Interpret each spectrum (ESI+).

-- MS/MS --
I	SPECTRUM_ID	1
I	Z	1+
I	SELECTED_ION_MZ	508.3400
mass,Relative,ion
184.074,999,C5H15NO4P+
146.982,232,
494.933,57,
86.097,55,C5H12N+
298.926,49,
145.909,47,
215.197,44,
158.918,41,
Annotation: Likely the lipid LPC 17:1 (C25H50NO7P, [M+H]+). Estimated probability 0.81. Retention 6.0 min.

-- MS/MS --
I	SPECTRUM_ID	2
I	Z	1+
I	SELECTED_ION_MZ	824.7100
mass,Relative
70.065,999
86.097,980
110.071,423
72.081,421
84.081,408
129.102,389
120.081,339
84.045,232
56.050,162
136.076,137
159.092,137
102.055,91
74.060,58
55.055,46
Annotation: Small ions: 159.092 C10H11N2+, 136.076 C8H10NO+, 129.102 C6H13N2O+, 120.081 C8H10N+, 110.071 C5H8N3+, 102.055 C4H8NO2+, 86.097 C5H12N+, 84.081 C5H10N+, 84.045 C4H6NO+, 74.060 C3H8NO+, 72.081 C4H10N+, 70.065 C4H8N+, 56.050 C3H6N+. Commonly read as 120.081 (phenylalanine immonium), 110.071 (histidine immonium), 86.097 (leucine or isoleucine immonium), though other structures fit. Retention 5.0 min.

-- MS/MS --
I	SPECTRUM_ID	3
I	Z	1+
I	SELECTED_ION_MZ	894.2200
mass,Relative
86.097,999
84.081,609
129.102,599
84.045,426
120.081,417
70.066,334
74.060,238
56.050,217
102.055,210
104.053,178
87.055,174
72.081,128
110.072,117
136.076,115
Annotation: Small ions: 136.076 C8H10NO+, 129.102 C6H13N2O+, 120.081 C8H10N+, 110.072 C5H8N3+, 102.055 C4H8NO2+, 87.055 C3H7N2O+, 86.097 C5H12N+, 84.081 C5H10N+, 84.045 C4H6NO+, 74.060 C3H8NO+, 72.081 C4H10N+, 70.066 C4H8N+, 56.050 C3H6N+. Commonly read as 120.081 (phenylalanine immonium), 86.097 (leucine or isoleucine immonium), 84.081 (lysine or pipecolate immonium), though other structures fit. Retention 5.8 min.

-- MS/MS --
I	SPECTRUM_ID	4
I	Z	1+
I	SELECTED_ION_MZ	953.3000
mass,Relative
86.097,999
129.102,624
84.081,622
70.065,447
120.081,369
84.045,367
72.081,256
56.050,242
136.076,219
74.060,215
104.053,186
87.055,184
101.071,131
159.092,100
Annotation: Small ions: 159.092 C10H11N2+, 136.076 C8H10NO+, 129.102 C6H13N2O+, 120.081 C8H10N+, 101.071 C4H9N2O+, 87.055 C3H7N2O+, 86.097 C5H12N+, 84.081 C5H10N+, 84.045 C4H6NO+, 74.060 C3H8NO+, 72.081 C4H10N+, 70.065 C4H8N+, 56.050 C3H6N+. Commonly read as 136.076 (tyrosine immonium), 120.081 (phenylalanine immonium), 86.097 (leucine or isoleucine immonium), though other structures fit. Retention 5.3 min.

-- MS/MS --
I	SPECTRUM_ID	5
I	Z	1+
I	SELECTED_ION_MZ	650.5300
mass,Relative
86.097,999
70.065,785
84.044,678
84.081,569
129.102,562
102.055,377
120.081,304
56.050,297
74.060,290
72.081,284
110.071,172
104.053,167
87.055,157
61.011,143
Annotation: Small ions: 129.102 C6H13N2O+, 120.081 C8H10N+, 110.071 C5H8N3+, 102.055 C4H8NO2+, 87.055 C3H7N2O+, 86.097 C5H12N+, 84.081 C5H10N+, 84.044 C4H6NO+, 74.060 C3H8NO+, 72.081 C4H10N+, 70.065 C4H8N+, 56.050 C3H6N+. Commonly read as 120.081 (phenylalanine immonium), 110.071 (histidine immonium), 86.097 (leucine or isoleucine immonium), though other structures fit. Retention 4.5 min.

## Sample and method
Species: Mus musculus
Instrument: Q Exactive
Method: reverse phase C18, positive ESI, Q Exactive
Material: gallbladder
Extract: methanol-water (1:1)
Title: ABX 3D Mouse Plates 1-16
